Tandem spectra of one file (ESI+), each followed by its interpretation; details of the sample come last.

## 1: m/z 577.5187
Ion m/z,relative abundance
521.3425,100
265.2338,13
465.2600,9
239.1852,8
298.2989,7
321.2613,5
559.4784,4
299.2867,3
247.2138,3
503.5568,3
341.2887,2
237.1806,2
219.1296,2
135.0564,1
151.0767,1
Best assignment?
Ion formula probably C37H69O4+. A better scan would help confirm this. Much of the strong signal is not assigned to this ion. RT = 35.6 min

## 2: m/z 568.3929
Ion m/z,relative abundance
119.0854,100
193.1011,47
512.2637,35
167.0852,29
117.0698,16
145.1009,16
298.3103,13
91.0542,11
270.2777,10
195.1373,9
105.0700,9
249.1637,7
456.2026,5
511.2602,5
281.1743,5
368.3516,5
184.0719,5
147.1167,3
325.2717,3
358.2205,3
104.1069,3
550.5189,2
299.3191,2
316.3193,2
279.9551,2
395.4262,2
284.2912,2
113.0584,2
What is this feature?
Small ions: 145.1009 C11H13+, 119.0854 C9H11+, 117.0698 C9H9+, 105.0700 C8H9+, 91.0542 C7H7+. RT = 35.9 min

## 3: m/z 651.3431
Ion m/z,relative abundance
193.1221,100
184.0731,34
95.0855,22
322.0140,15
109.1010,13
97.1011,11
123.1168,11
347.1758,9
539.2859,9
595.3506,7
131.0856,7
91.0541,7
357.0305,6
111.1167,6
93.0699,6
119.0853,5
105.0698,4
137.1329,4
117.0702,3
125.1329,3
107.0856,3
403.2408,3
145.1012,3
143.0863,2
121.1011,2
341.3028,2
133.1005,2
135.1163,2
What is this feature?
Small ions: 131.0856 C10H11+, 123.1168 C9H15+, 119.0853 C9H11+, 111.1167 C8H15+, 109.1010 C8H13+, 97.1011 C7H13+, 95.0855 C7H11+, 93.0699 C7H9+, 91.0541 C7H7+. RT = 36.0 min

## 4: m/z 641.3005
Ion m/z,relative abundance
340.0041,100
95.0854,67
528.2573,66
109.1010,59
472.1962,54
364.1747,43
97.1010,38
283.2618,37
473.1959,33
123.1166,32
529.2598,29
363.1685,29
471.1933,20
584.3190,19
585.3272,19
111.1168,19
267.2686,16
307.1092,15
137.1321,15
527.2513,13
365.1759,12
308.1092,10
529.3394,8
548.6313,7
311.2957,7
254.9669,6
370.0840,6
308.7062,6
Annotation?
Small ions: 137.1321 C10H17+, 123.1166 C9H15+, 111.1168 C8H15+, 109.1010 C8H13+, 97.1010 C7H13+, 95.0854 C7H11+. RT = 37.5 min

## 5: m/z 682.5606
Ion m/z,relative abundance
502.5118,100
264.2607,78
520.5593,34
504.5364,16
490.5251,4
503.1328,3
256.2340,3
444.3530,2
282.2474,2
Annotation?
Likely inorganic or metal-containing ion. Estimated probability 0.80. RT = 38.6 min

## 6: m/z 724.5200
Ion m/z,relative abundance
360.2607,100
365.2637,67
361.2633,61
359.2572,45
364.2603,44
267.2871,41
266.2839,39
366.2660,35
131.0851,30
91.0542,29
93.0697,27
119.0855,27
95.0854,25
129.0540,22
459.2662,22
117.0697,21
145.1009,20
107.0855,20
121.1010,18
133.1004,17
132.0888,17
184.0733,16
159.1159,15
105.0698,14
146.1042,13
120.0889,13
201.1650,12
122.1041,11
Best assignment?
Small ions: 145.1009 C11H13+, 133.1004 C10H13+, 131.0851 C10H11+, 121.1010 C9H13+, 119.0855 C9H11+, 117.0697 C9H9+, 107.0855 C8H11+, 105.0698 C8H9+, 95.0854 C7H11+, 93.0697 C7H9+, 91.0542 C7H7+. Often a marker: 91.0542 (benzyl or tropylium); isomers are possible. RT = 39.0 min

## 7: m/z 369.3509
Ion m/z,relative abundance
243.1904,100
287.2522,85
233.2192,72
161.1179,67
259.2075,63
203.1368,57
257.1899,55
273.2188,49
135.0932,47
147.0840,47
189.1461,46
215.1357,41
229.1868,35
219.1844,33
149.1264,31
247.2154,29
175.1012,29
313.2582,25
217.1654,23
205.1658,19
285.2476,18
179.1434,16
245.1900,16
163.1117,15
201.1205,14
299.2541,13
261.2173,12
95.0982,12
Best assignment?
Ion formula C27H45+; adduct and structure open. A better scan would help confirm this. Much of the strong signal is not assigned to this ion. RT = 40.0 min

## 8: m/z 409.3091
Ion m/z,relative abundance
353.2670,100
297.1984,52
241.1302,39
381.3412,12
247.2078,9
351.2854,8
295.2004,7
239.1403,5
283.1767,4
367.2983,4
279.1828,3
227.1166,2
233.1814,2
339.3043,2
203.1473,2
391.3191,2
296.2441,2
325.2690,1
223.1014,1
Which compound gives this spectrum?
Ion formula probably C28H41O2+. A better scan would help confirm this. Much of the strong signal is not assigned to this ion. RT = 40.8 min

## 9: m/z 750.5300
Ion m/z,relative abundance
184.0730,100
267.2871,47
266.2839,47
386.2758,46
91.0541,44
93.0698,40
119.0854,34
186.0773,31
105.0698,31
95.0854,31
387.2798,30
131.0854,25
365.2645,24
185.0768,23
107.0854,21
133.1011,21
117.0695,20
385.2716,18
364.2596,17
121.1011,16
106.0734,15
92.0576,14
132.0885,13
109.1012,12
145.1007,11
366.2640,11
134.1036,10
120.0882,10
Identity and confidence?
Small ions: 145.1007 C11H13+, 133.1011 C10H13+, 131.0854 C10H11+, 121.1011 C9H13+, 119.0854 C9H11+, 117.0695 C9H9+, 109.1012 C8H13+, 107.0854 C8H11+, 105.0698 C8H9+, 95.0854 C7H11+, 93.0698 C7H9+, 91.0541 C7H7+. Often a marker: 91.0541 (benzyl or tropylium); isomers are possible. RT = 41.0 min

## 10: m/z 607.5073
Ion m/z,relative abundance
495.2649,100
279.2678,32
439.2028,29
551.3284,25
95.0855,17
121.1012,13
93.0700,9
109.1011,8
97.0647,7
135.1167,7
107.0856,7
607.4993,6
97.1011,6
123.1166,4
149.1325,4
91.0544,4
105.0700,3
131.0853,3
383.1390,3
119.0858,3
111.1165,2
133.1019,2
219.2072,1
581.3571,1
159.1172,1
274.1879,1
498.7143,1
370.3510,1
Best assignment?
Small ions: 135.1167 C10H15+, 121.1012 C9H13+, 109.1011 C8H13+, 107.0856 C8H11+, 97.1011 C7H13+, 97.0647 C6H9O+, 95.0855 C7H11+, 93.0700 C7H9+. RT = 41.2 min

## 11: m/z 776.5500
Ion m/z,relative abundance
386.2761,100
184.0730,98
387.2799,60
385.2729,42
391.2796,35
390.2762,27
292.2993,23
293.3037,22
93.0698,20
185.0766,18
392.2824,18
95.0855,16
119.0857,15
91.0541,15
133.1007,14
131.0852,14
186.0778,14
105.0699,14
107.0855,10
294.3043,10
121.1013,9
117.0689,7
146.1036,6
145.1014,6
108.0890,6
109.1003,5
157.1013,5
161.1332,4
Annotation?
Small ions: 145.1014 C11H13+, 133.1007 C10H13+, 131.0852 C10H11+, 121.1013 C9H13+, 119.0857 C9H11+, 107.0855 C8H11+, 105.0699 C8H9+, 95.0855 C7H11+, 93.0698 C7H9+, 91.0541 C7H7+. RT = 41.5 min

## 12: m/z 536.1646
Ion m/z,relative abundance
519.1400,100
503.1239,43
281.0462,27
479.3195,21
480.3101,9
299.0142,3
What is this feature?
Likely siloxane background ion. A better scan would help confirm this. Estimated probability 0.93. RT = 42.0 min

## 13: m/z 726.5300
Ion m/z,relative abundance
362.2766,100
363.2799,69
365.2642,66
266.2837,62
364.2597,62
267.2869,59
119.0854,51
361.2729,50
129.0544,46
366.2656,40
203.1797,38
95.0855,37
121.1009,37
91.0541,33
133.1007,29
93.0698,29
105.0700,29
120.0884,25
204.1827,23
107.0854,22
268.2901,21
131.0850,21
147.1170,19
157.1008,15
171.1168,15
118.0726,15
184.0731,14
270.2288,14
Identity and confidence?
Small ions: 171.1168 C13H15+, 157.1008 C12H13+, 147.1170 C11H15+, 133.1007 C10H13+, 131.0850 C10H11+, 129.0544 C6H9O3+, 121.1009 C9H13+, 119.0854 C9H11+, 107.0854 C8H11+, 105.0700 C8H9+, 95.0855 C7H11+, 93.0698 C7H9+, 91.0541 C7H7+. Often a marker: 91.0541 (benzyl or tropylium); isomers are possible. RT = 42.4 min

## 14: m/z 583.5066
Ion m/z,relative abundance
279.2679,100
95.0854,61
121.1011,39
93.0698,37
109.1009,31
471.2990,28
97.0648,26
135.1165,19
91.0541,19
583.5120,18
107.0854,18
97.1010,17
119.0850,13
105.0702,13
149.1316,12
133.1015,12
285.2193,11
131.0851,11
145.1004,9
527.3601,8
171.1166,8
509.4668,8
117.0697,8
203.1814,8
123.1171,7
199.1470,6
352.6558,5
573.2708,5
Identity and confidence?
Ion formula probably C39H67O3+. Estimated probability 0.51. RT = 42.8 min.
Peaks: m/z 91.0541 C7H7+; m/z 93.0698 C7H9+; m/z 95.0854 C7H11+; m/z 97.0648 C6H9O+; m/z 97.1010 C7H13+; m/z 105.0702 C8H9+; m/z 107.0854 C8H11+; m/z 109.1009 C8H13+; m/z 117.0697 C9H9+; m/z 119.0850 C9H11+; m/z 121.1011 C9H13+; m/z 123.1171 C9H15+; m/z 131.0851 C10H11+; m/z 133.1015 C10H13+; m/z 135.1165 C10H15+; m/z 145.1004 C11H13+; m/z 149.1316 C11H17+; m/z 171.1166 C13H15+; m/z 279.2679 C19H35O+; m/z 583.5120 C39H67O3+ precursor

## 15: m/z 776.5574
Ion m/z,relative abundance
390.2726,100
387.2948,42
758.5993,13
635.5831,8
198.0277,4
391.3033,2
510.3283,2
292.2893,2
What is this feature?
Ion formula C45H79NO7P+; adduct and structure open. A better scan would help confirm this. RT = 43.2 min

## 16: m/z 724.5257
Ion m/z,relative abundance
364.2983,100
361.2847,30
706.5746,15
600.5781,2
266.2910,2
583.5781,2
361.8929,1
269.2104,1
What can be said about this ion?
Ion formula probably C41H75NO7P+. A better scan would help confirm this. Estimated probability 0.82. RT = 44.0 min

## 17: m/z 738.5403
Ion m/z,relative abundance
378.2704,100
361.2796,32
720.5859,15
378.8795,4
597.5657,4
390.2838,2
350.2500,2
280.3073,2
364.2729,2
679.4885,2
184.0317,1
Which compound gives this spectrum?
Ion formula probably C42H77NO7P+. RT = 44.5 min

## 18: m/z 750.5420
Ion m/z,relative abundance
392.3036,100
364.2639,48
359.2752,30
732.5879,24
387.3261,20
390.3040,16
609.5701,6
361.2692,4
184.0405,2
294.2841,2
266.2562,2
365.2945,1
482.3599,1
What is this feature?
Ion formula probably C43H77NO7P+. A better scan would help confirm this. Estimated probability 0.79. RT = 45.2 min.
Peaks: m/z 364.2639 C25H34NO+; m/z 387.3261 C26H43O2+

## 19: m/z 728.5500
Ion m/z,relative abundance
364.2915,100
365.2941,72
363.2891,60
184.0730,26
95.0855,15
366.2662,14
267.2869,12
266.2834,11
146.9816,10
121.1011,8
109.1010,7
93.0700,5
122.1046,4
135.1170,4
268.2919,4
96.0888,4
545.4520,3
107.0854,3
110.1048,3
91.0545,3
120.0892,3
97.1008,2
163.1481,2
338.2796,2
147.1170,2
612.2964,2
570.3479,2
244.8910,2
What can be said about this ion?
Small ions: 121.1011 C9H13+, 109.1010 C8H13+, 95.0855 C7H11+, 93.0700 C7H9+. RT = 45.5 min

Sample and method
Organism or sample type: Homo sapiens
MS platform: LTQ Orbitrap Velos
Preparation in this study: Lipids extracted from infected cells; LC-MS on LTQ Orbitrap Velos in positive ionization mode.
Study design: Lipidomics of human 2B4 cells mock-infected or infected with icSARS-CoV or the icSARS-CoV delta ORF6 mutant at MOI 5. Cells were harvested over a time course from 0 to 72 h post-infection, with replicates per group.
Run details: method: lipidomics, positive ionization, LTQ Orbitrap Velos; treatment: mock infection; time: 12 h post-infection; dose: MOI 5; strain: 2B4; material: cells
Title: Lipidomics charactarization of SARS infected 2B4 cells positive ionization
